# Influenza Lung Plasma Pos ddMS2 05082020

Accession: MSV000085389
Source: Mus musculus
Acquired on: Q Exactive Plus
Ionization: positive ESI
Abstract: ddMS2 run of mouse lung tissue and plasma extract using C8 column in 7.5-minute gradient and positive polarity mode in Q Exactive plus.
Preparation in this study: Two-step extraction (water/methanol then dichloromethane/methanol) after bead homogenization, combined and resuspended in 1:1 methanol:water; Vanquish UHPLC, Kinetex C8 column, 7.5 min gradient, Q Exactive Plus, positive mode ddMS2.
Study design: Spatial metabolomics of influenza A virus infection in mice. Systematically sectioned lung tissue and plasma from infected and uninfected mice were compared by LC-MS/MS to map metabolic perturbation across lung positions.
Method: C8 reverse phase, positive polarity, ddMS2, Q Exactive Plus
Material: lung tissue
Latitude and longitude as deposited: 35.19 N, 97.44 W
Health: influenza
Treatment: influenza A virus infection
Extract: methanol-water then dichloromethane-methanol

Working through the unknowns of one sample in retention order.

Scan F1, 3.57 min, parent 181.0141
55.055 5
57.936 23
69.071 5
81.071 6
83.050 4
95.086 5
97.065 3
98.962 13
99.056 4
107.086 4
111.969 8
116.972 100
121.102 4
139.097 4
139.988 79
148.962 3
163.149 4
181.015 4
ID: Likely inorganic or metal-containing ion.

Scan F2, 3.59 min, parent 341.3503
55.055 19 C4H7+
56.058 10
57.071 29 C4H9+
58.074 12
67.055 10 C5H7+
69.071 25 C5H9+
70.074 20
71.086 14 C5H11+
81.071 12 C6H9+
83.086 19 C6H11+
84.089 15
95.086 10 C7H11+
96.089 10
97.102 13 C7H13+
98.105 13
306.315 10
324.325 25
341.352 100 C21H45N2O+ (precursor)
ID: Best ion formula, uncertain: C21H45N2O+. This scan alone may not settle the call.
Chance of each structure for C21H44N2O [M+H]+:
- 1,1-dibutyl-3-dodecylurea, CCCCCCCCCCCCNC(=O)N(CCCC)CCCC 0.30
- none of these 0.70

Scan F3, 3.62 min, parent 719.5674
60.082 6 C3H10N+
71.074 3
86.097 30 C5H12N+
98.985 3
104.107 3
125.000 21 C2H6O4P+
184.074 100 C5H15NO4P+
185.077 1
578.522 2
719.573 1 C39H80N2O7P+ (precursor)
ID: Likely formula C39H79N2O7P ([M+H]+, ion C39H80N2O7P+).

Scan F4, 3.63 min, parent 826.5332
60.082 5 C3H10N+
67.055 9 C5H7+
69.071 4 C5H9+
71.074 10
79.055 7 C6H7+
81.071 8 C6H9+
86.097 62 C5H12N+
91.055 7 C7H7+
93.070 6 C7H9+
95.086 5 C7H11+
98.985 4
125.000 18
146.982 27 C2H5NaO4P+
184.074 100
185.077 5
643.469 32
767.462 19
826.534 10 C46H78NNaO8P+ (precursor)
ID: Best ion formula, uncertain: C46H78NNaO8P+.

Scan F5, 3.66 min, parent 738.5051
55.055 11 C4H7+
57.071 20 C4H9+
67.055 30 C5H7+
69.071 12 C5H9+
71.086 14 C5H11+
79.055 18 C6H7+
81.071 25 C6H9+
83.086 11 C6H11+
91.055 30 C7H7+
93.070 19 C7H9+
95.086 23 C7H11+
105.070 15 C8H9+
109.102 9 C8H13+
131.086 10 C10H11+
184.074 24 C5H15NO4P+
311.258 11
313.274 29 C19H37O3+
597.488 100
ID: Ion formula C41H73NO8P+; adduct and structure open.

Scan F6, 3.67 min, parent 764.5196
55.055 20 C4H7+
67.055 62 C5H7+
69.071 18 C5H9+
79.055 35 C6H7+
81.071 51 C6H9+
86.097 31 C5H12N+
91.055 45 C7H7+
93.070 27 C7H9+
95.086 39 C7H11+
105.070 22 C8H9+
107.086 13 C8H11+
109.102 13 C8H13+
119.086 16 C9H11+
125.000 22 C2H6O4P+
133.101 11 C10H13+
184.074 89 C5H15NO4P+
337.274 29 C21H37O3+
623.503 100
ID: Best ion formula, uncertain: C43H75NO8P+.

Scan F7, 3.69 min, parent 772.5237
55.055 9 C4H7+
67.055 37 C5H7+
69.071 7 C5H9+
79.055 28 C6H7+
81.071 25 C6H9+
86.097 17 C5H12N+
91.055 37 C7H7+
93.070 23 C7H9+
95.086 19 C7H11+
105.070 18 C8H9+
107.086 9 C8H11+
117.070 10 C9H9+
119.086 12 C9H11+
125.000 12 C2H6O4P+
131.086 10 C10H11+
184.074 55 C5H15NO4P+
385.274 100
388.261 25 C20H39NO4P+
ID: Best ion formula, uncertain: C45H75NO7P+. This ion alone may not settle the call.

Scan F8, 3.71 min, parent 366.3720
55.055 32 C4H7+
57.071 40 C4H9+
67.055 13 C5H7+
69.071 51 C5H9+
71.086 22 C5H11+
81.071 22 C6H9+
83.086 44 C6H11+
93.070 11 C7H9+
95.086 24 C7H11+
97.065 12 C6H9O+
97.102 30 C7H13+
100.076 12 C5H10NO+
109.102 12 C8H13+
111.117 12 C8H15+
121.102 12 C9H13+
331.336 16 C24H43+ (loss of H2O + NH3)
349.347 33 C24H45O+ (loss of NH3)
366.373 100 C24H48NO+ (precursor)
ID: Likely formula C24H47NO ([M+H]+, ion C24H48NO+).

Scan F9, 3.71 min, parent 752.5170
55.055 22 C4H7+
57.071 18 C4H9+
67.055 54 C5H7+
69.071 30 C5H9+
79.055 31 C6H7+
81.071 51 C6H9+
83.086 18 C6H11+
86.097 95 C5H12N+
91.055 27 C7H7+
93.070 28 C7H9+
95.086 38 C7H11+
146.982 100 C2H5NaO4P+
184.074 18
361.274 40
389.305 36
569.454 56
693.446 42 C37H67NaO8P+ (loss of C3H9N)
752.518 38 C40H76NNaO8P+ (precursor)
ID: Likely formula C40H76NO8P ([M+Na]+, ion C40H76NNaO8P+).

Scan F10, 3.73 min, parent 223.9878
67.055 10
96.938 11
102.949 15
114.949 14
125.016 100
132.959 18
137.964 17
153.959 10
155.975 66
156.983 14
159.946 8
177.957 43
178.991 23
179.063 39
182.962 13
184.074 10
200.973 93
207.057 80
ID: Likely inorganic or metal-containing ion. This scan alone may not settle the call.

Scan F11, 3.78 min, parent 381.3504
67.055 13 C5H7+
69.071 14 C5H9+
81.071 30 C6H9+
83.086 11 C6H11+
93.070 16 C7H9+
95.086 32 C7H11+
105.070 13 C8H9+
107.086 19 C8H11+
109.102 23 C8H13+
121.102 13 C9H13+
133.101 12 C10H13+
135.117 17 C10H15+
147.117 24 C11H15+
159.117 13 C12H15+
161.133 25 C12H17+
175.148 12 C13H19+
340.357 42
381.352 100 C28H45+ (precursor)
ID: Ion formula C28H45+; adduct and structure open.

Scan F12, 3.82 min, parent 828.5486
67.055 16 C5H7+
71.074 18
71.086 11 C5H11+
79.055 15 C6H7+
81.071 13 C6H9+
85.102 6 C6H13+
86.097 100 C5H12N+
91.055 24 C7H7+
93.070 9 C7H9+
95.086 14 C7H11+
105.070 6 C8H9+
117.070 6 C9H9+
125.000 8
146.982 68 C2H5NaO4P+
184.074 28
645.485 75
769.478 47 C43H71NaO8P+ (loss of C3H9N)
828.550 32 C46H80NNaO8P+ (precursor)
ID: Likely formula C46H80NO8P ([M+Na]+, ion C46H80NNaO8P+).

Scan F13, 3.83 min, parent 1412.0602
98.985 4 H4O4P+
104.107 2
125.000 20 C2H6O4P+
184.073 100 C5H15NO4P+
185.077 2
198.089 1
706.537 32
707.542 1
720.552 1
1412.070 19 C76H153N2O16P2+ (precursor)
ID: Best ion formula, uncertain: C76H153N2O16P2+.

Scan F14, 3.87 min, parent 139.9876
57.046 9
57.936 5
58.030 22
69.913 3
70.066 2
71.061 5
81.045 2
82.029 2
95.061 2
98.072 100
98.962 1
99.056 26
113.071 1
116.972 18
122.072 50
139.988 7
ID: Not annotated.

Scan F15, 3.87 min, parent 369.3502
67.055 57 C5H7+
69.071 37 C5H9+
81.071 100 C6H9+
82.074 50
83.086 40 C6H11+
93.070 35 C7H9+
95.086 77 C7H11+
96.089 50
105.071 36 C8H9+
106.074 31
109.102 59 C8H13+
110.105 57
135.117 45 C10H15+
136.120 42
147.117 56 C11H15+
148.120 82
161.133 35 C12H17+
162.136 71
ID: Best ion formula, uncertain: C27H45+. Class: Steroids and steroid derivatives.

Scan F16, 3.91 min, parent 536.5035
55.055 5 C4H7+
56.050 5 C3H6N+
57.071 3
67.055 5 C5H7+
69.071 4
79.055 5 C6H7+
81.058 2
81.070 5 C6H9+
82.066 16 C5H8N+
95.086 5 C7H11+
96.081 3
108.081 2
109.101 4
250.253 7 C17H32N+
262.253 100 C18H32N+
280.264 9 C18H34NO+
500.479 2
518.494 13 C34H64NO2+ (loss of H2O)
ID: Tentatively the lipid Cer 34:2;O2 (C34H65NO3, [M+H]+).

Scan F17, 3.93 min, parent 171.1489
55.055 14 C4H7+
72.045 83 C3H6NO+ (loss of C6H13N)
83.086 23 C6H11+ (loss of C3H8N2O)
84.045 8 C4H6NO+ (loss of C5H13N)
89.072 78 C3H9N2O+ (loss of C6H10)
93.058 5
94.061 6
95.050 3
96.986 4
111.093 4 C6H11N2+ (loss of C3H8O)
130.050 7
171.149 100 C9H19N2O+ (precursor)
ID: Likely formula C9H18N2O ([M+H]+, ion C9H19N2O+).
Chance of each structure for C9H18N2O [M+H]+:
- 3-Cyclohexyl-1,1-dimethylurea, CN(C)C(=O)NC1CCCCC1 0.28
- none of these 0.72

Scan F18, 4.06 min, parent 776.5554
55.055 9 C4H7+
67.055 36 C5H7+
69.071 9 C5H9+
79.055 26 C6H7+
81.071 22 C6H9+
91.055 34 C7H7+
93.070 25 C7H9+
95.086 16 C7H11+
105.070 15 C8H9+
107.086 8 C8H11+
117.070 9 C9H9+
119.086 11 C9H11+
121.102 6 C9H13+
131.086 11 C10H11+
294.315 10 C20H40N+
385.274 100
387.289 9
392.293 28 C20H43NO4P+
ID: Best ion formula, uncertain: C45H79NO7P+.

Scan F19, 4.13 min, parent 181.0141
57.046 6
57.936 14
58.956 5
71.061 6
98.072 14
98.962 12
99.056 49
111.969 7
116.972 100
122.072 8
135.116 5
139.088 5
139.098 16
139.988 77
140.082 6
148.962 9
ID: Likely inorganic or metal-containing ion.

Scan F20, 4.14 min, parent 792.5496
57.071 10 C4H9+
60.082 6 C3H10N+
67.055 14 C5H7+
69.071 5 C5H9+
71.086 7 C5H11+
79.055 9 C6H7+
81.071 10 C6H9+
86.097 32 C5H12N+
91.055 14 C7H7+
93.070 8 C7H9+
95.086 10 C7H11+
105.070 6 C8H9+
117.070 6 C9H9+
119.086 4 C9H11+
125.000 20 C2H6O4P+
131.086 5 C10H11+
184.074 100 C5H15NO4P+
651.535 55
ID: Best ion formula, uncertain: C45H79NO8P+.

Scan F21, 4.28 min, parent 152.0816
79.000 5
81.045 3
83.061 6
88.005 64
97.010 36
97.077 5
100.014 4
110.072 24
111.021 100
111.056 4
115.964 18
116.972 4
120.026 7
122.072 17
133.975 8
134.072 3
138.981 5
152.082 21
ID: Best ion formula, uncertain: C7H10N3O+. This scan alone may not settle the call. Some main peaks are unassigned, so the spectrum may be mixed.

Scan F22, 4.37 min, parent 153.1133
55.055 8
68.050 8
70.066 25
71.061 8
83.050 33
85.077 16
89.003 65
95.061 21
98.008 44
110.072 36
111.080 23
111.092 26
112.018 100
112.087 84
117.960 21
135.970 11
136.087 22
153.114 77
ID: Best ion formula, uncertain: C7H13N4+.

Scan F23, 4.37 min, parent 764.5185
57.071 27 C4H9+
67.055 29 C5H7+
71.086 18 C5H11+
79.055 21 C6H7+
81.071 23 C6H9+
86.097 25 C5H12N+
91.055 33 C7H7+
93.070 19 C7H9+
95.086 16 C7H11+
105.070 15 C8H9+
117.070 11 C9H9+
119.086 9 C9H11+
125.000 13 C2H6O4P+
131.086 10 C10H11+
184.074 66 C5H15NO4P+
185.077 21
186.078 22
623.503 100
ID: Best ion formula, uncertain: C43H75NO8P+.

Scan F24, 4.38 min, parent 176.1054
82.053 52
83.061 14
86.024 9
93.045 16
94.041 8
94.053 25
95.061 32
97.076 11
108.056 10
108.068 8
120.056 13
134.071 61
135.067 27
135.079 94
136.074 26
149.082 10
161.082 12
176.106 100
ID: By mass alone: 134.071 C7H8N3+, 120.056 C6H6N3+, 108.056 C5H6N3+, 97.076 C5H9N2+, 86.024 C3H4NO2+, 83.061 C4H7N2+.

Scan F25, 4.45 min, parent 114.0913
54.035 2 C3H4N+ (loss of C3H8O)
55.038 2
55.055 1 C4H7+ (loss of C2H5NO)
67.055 1 C5H7+ (loss of CH5NO)
68.050 4 C4H6N+ (loss of C2H6O)
69.071 6 C5H9+ (loss of CH3NO)
70.066 2 C4H8N+ (loss of C2H4O)
72.081 3 C4H10N+ (loss of C2H2O)
79.055 9 C6H7+ (loss of H2O + NH3)
83.061 4
84.058 2
84.064 11
86.072 2
91.001 2
96.081 6 C6H10N+ (loss of H2O)
97.065 2 C6H9O+ (loss of NH3)
97.077 2
114.092 100 C6H12NO+ (precursor)
ID: Ion formula C6H12NO+; adduct and structure open.
